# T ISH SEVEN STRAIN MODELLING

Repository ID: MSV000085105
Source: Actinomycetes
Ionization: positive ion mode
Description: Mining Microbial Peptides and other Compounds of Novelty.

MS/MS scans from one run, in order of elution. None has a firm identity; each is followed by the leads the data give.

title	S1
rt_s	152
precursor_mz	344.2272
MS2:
133.0857 100 (C6H13O3+),
177.1119 32 (C8H17O4+),
327.1941 14,
134.0892 12,
284.1776 7,
283.1702 6,
140.9178 6,
342.3326 6,
161.1041 5,
259.0656 5,
178.1127 5,
253.1429 5,
187.0831 5,
151.0939 4,
124.0785 4,
195.1237 4 (C8H19O5+),
226.0535 4,
215.9136 4
END
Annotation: Tentatively heptaethylene glycol, OCCOCCOCCOCCOCCOCCOCCO (C14H30O8, [M+NH4]+). This scan alone may not settle the call.
Ranked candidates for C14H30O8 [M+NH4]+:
0.52 heptaethylene glycol, OCCOCCOCCOCCOCCOCCOCCO
0.48 other

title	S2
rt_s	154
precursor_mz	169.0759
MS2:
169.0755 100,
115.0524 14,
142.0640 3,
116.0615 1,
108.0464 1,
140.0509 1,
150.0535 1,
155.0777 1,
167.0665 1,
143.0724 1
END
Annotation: Composition C11H9N2+; not identified further. This scan alone may not settle the call.

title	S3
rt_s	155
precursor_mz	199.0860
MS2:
181.0749 100 (C12H9N2+ loss of H2O),
154.0647 36 (C11H8N+ loss of CH3NO),
182.0780 16,
174.9775 9,
153.0596 7,
128.0741 5,
155.0733 5,
176.9787 5,
156.9619 5,
99.0575 5,
120.0475 5,
193.9774 4,
107.0075 4,
146.9635 4,
186.1064 4,
192.9975 4,
188.0404 4,
141.1391 3
END
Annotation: Ion C12H11N2O+, likely [M+H]+ of C12H10N2O; structure open. This scan alone may not settle the call.
Ranked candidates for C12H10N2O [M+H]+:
0.18 OCc1nccc2c1[nH]c1ccccc12
0.11 9H-pyrido[3,4-b]indol-3-ylmethanol, OCc1cc2c(cn1)[nH]c1ccccc12
0.71 other

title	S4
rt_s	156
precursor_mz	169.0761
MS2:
169.0753 100 (precursor),
115.0532 9 (C9H7+ loss of C2H2N2),
142.0652 5 (C10H8N+ loss of HCN),
116.0672 2,
143.0722 1,
119.0012 1,
106.9153 1,
108.0646 1,
134.0842 1,
137.0997 1,
140.0500 1 (C10H6N+ loss of CH3N)
END
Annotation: Tentatively Norharman, c1ccc2c(c1)[nH]c1cnccc12 (C11H8N2, [M+H]+). Class: Indoles and derivatives.
Ranked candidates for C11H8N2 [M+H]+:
0.60 Norharman, c1ccc2c(c1)[nH]c1cnccc12
0.04 Carboline, c1ccc2c(c1)[nH]c1ncccc12
0.36 other

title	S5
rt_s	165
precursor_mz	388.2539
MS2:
133.0868 100 (C6H13O3+),
371.2288 18 (C16H35O9+ loss of NH3),
177.1118 16 (C8H17O4+),
134.0874 13,
283.1692 7,
209.0755 6,
239.1461 6,
327.2207 5,
327.1985 5 (C14H31O8+ loss of C2H7NO),
372.2534 4,
179.1349 3,
167.0563 3,
371.1616 3,
373.2202 3,
243.9730 3,
221.1333 3,
174.0547 3,
270.9144 3
END
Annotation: Tentative composition C16H38NO9+. Another ion of the same compound would help confirm this.

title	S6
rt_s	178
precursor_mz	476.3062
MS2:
133.0852 100 (C6H13O3+ (piece *CCOCCOCCO)),
177.1121 36 (C8H17O4+ (piece *CCOCCOCCOCCO)),
459.2787 17 (C20H43O11+ loss of NH3),
221.1387 12 (C10H21O5+ (piece *CCOCCOCCOCCOCCO)),
134.0902 9,
327.2015 4 (C14H31O8+ (piece *OCCOCCOCCOCCOCCOCCOCCO)),
178.1162 4,
283.1736 3,
239.1491 3,
131.0681 3,
460.2851 3,
265.1687 3,
371.2271 3,
249.1188 2,
415.2522 2,
195.1250 2,
175.0979 2,
309.1891 1
END
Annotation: [M+NH4]+ of C20H42O11, probably decaethylene glycol, OCCOCCOCCOCCOCCOCCOCCOCCOCCOCCO. Class: Organooxygen compounds.
Ranked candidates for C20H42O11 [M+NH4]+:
0.87 decaethylene glycol, OCCOCCOCCOCCOCCOCCOCCOCCOCCOCCO
0.13 other

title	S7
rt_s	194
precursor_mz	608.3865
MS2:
133.0861 100 (C6H13O3+ (piece *CCOCCOCCO)),
177.1184 39,
131.0703 13 (C6H11O3+),
134.0942 9,
117.0929 9,
175.1052 7,
107.0640 7,
591.3546 7 (C26H55O14+ loss of NH3),
547.3395 6,
219.1219 6 (C10H19O5+),
179.1283 6 (C8H19O4+ (piece *CCOCCOCCOCCO)),
359.2331 6,
178.0898 6,
143.0776 5,
292.9460 5,
211.0108 5,
390.0634 5,
270.9884 5
END
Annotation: [M+NH4]+ of C26H54O14, probably HO-PEG13-OH, OCCOCCOCCOCCOCCOCCOCCOCCOCCOCCOCCOCCOCCO. Class: Organooxygen compounds.
Ranked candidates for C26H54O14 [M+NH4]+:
0.83 HO-PEG13-OH, OCCOCCOCCOCCOCCOCCOCCOCCOCCOCCOCCOCCOCCO
0.17 other

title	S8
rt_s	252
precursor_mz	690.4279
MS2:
215.1268 100 (C11H19O4+),
216.1340 18,
259.1534 15 (C13H23O5+),
217.0527 12,
394.6657 12,
303.1785 11 (C15H27O6+),
223.0745 10 (C15H11O2+),
206.9149 9,
321.1463 9 (C21H21O3+),
361.0338 9,
309.2033 9 (C18H29O4+),
410.9155 9,
207.0953 8,
197.1134 8,
291.0379 8,
381.1219 8 (C11H25O14+),
243.1534 8,
447.0783 7
END
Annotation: Ion C31H64NO15+, likely [M+NH4]+ of C31H60O15; structure open. This scan alone may not settle the call.
Ranked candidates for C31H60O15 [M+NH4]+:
0.18 O=C(O)CCCCCCCC(=O)OCCOCCOCCOCCOCCOCCOCCOCCOCCOCCOCCO (in silico)
0.82 other

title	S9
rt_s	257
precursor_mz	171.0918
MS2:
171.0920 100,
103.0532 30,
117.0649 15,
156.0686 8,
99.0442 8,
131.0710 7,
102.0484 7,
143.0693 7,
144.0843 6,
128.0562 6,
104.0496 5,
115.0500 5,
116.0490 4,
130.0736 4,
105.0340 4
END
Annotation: Ion C11H11N2+, likely [M+H]+ of C11H10N2; structure open.

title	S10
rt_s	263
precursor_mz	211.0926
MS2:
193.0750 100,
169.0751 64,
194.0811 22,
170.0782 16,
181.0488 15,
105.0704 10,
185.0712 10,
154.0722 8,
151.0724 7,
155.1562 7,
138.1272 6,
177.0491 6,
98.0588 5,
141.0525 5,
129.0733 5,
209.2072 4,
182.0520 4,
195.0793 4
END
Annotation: No formula scored well. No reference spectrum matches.

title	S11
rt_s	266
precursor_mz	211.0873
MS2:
211.0871 100 (precursor),
193.0748 81 (C13H9N2+ loss of H2O),
169.0759 74 (C11H9N2+ loss of C2H2O),
194.0767 17,
170.0814 10,
167.0637 9,
192.0693 8,
185.0703 7 (C11H9N2O+ loss of C2H2),
168.0705 7,
166.0675 5,
180.0856 5,
183.0581 4,
167.1216 3,
183.1443 3,
186.0726 2,
181.0824 2,
109.0097 2,
122.0704 2
END
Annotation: Ion C13H11N2O+, likely [M+H]+ of C13H10N2O; structure open. This scan alone may not settle the call.
Ranked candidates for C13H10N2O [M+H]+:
0.40 1-acetyl beta carboline, CC(=O)c1nccc2c1[nH]c1ccccc12
0.60 other

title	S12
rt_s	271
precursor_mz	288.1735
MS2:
232.1110 100 (C17H14N+ loss of C4H8),
288.1749 41 (precursor),
233.1151 15,
163.1151 2,
105.0710 2,
189.9970 2,
116.9819 2,
197.0759 1,
236.0622 1,
154.0605 1,
194.0493 1,
192.0308 1,
216.0259 1,
155.0670 1,
212.1090 1,
286.1415 1,
235.0985 1,
245.0885 1
END
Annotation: Tentative composition C21H22N+.

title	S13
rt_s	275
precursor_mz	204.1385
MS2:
148.0753 100 (C9H10NO+ loss of C4H8),
130.0648 60 (C9H8N+ loss of C4H10O),
204.1376 47 (precursor),
149.0783 22,
131.0479 17 (C9H7O+ loss of C4H11N),
105.0332 10 (C7H5O+ loss of C6H13N),
133.0537 8,
95.0101 6,
131.0692 6,
103.0523 4,
132.0538 4,
147.0615 3,
105.0679 3,
121.0972 2,
158.0768 2,
118.0696 2,
164.9691 2,
129.0489 2
END
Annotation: Composition C13H18NO+; not identified further. This scan alone may not settle the call.

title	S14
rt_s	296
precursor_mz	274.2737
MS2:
274.2737 100 (precursor),
256.2628 20 (C16H34NO+ loss of H2O),
106.0852 7 (C4H12NO2+),
230.2454 5 (C14H32NO+ loss of C2H4O),
218.1205 3,
102.0913 3 (C5H12NO+),
257.2698 3,
105.0631 2,
135.1177 2 (C10H15+),
206.0884 2,
212.2333 2,
199.1280 2,
233.0997 2,
124.1198 1,
165.0928 1,
128.9850 1,
149.0991 1,
135.0674 1
END
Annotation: Composition C16H36NO2+; not identified further.
Ranked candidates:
0.26 Palmitic acid, CCCCCCCCCCCCCCCC(=O)O as [M+NH4]+
0.04 Lauryldiethanolamine, CCCCCCCCCCCCN(CCO)CCO as [M+H]+
0.70 other

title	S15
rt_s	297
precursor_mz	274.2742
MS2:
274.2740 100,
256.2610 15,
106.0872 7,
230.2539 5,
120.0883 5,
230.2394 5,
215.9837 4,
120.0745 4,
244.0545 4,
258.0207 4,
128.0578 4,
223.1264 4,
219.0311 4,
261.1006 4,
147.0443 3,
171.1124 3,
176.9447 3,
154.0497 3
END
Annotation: Composition C16H36NO2+; not identified further.

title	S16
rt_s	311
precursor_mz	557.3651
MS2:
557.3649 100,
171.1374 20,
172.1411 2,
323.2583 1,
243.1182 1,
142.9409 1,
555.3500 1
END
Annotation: No formula scored well. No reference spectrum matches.

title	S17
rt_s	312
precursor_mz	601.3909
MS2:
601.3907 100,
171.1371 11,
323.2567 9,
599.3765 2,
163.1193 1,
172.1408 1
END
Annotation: Ranked ion formulas (unconfirmed): C39H53O5+ (score 0.12, explains 84%). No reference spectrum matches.

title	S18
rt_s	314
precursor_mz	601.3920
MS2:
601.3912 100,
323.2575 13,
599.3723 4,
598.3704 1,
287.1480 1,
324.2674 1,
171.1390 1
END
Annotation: Ranked ion formulas (unconfirmed): C36H57O5S+ (score 0.10, explains 92%). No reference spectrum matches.

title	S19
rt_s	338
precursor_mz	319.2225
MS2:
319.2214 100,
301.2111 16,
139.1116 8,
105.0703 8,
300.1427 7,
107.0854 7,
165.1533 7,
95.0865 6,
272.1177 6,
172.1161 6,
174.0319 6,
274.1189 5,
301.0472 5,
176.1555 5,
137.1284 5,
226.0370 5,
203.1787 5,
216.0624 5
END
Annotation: Losses from the precursor: H2O to 301.2111. Ranked ion formulas (unconfirmed): C15H31N2O5+ (score 0.59, explains 44%). Top candidate: [M+H]+ of C15H30N2O5. Under C15H31N2O5+: fragments: 301.2111 C15H29N2O4+, 139.1116 C9H15O+, 107.0854 C8H11+, 105.0703 C8H9+, 95.0865 C7H11+. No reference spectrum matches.

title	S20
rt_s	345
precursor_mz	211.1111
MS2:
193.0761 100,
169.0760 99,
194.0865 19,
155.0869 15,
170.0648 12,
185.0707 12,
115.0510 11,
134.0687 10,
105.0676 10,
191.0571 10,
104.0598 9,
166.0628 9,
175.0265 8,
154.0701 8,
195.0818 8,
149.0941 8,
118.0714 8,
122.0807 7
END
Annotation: Low-mass fragments fit 122.0807 C4H12NO3+. No formula scored well. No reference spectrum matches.

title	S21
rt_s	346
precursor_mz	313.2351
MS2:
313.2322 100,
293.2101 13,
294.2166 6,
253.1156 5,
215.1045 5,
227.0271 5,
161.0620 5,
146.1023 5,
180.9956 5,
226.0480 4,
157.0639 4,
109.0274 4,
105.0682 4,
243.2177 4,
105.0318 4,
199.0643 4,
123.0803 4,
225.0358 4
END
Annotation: No formula scored well. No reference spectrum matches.

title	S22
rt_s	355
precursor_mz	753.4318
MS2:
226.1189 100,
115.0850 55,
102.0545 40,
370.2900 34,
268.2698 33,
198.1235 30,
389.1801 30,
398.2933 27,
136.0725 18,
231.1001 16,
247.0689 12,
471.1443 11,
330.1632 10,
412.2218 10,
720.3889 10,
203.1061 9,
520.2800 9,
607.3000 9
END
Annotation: Low-mass fragments fit 115.0850 C5H11N2O+, 102.0545 C4H8NO2+. No formula scored well. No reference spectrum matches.

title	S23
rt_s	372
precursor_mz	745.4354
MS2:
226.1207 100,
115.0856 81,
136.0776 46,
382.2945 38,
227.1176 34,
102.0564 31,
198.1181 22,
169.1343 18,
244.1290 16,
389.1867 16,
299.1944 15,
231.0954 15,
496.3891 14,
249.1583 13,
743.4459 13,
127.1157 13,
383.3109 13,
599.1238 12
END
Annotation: Low-mass fragments fit 169.1343 C9H17N2O+, 115.0856 C5H11N2O+. No formula scored well. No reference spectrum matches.

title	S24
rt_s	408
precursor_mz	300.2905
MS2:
282.2779 100 (C18H36NO+ loss of H2O),
283.2643 59 (C18H35O2+ loss of NH3),
95.0848 27 (C7H11+),
284.2687 21,
109.0989 12,
298.3360 11,
300.2922 11 (precursor),
107.0692 6,
173.0668 6,
285.2638 6,
229.1332 4,
107.0827 4,
165.1631 4,
97.1026 3,
283.1800 3,
110.1001 3,
225.0211 3,
111.1226 3
END
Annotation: [M+H]+ of C18H37NO2; a weak lead is Palmitoylethanolamide, CCCCCCCCCCCCCCCC(=O)NCCO or something close to it. Class: Organonitrogen compounds. This scan alone may not settle the call.
Ranked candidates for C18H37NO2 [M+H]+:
0.70 Palmitoylethanolamide, CCCCCCCCCCCCCCCC(=O)NCCO
0.03 2-aminoethyl hexadecanoate, CCCCCCCCCCCCCCCC(=O)OCCN
0.27 other

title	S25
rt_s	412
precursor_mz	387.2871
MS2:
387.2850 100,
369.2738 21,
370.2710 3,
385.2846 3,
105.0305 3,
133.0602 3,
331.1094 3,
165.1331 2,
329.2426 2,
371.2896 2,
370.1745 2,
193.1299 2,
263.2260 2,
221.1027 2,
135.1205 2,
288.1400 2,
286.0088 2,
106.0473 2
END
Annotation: Losses from the precursor: H2O to 369.2738. Ranked ion formulas (unconfirmed): C20H39N2O5+ (score 0.19, explains 46%). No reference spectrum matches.
